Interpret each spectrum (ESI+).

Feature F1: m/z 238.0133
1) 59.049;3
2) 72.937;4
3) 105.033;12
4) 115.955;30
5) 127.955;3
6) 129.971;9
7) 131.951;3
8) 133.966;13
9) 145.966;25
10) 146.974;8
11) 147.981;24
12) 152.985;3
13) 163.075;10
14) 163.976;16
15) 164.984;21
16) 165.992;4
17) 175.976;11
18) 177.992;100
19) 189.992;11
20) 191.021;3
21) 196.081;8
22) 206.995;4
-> Likely inorganic or metal-containing ion. Observed at 1.5 min.

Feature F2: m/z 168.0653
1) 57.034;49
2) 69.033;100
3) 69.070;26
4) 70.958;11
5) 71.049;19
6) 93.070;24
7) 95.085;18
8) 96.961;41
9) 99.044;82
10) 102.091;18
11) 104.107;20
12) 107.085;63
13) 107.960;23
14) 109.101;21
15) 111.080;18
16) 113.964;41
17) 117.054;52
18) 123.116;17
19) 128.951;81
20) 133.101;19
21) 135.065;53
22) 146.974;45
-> Best ion formula, uncertain: C8H10NO3+. Some main peaks are unassigned, so the spectrum may be mixed. Observed at 1.5 min.

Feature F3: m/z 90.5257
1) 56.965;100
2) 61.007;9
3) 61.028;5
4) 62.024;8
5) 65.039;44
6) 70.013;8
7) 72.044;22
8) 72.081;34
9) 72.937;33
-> No confident match or formula. Observed at 1.5 min.

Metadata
Listed for the study as a whole: Aspergillaceae sp., Meruliaceae sp.
MS platform: Q Exactive Plus
Material: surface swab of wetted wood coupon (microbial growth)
Method: reverse phase LC-MS/MS, Q Exactive Plus
Extract: ethanol swab extract
Title: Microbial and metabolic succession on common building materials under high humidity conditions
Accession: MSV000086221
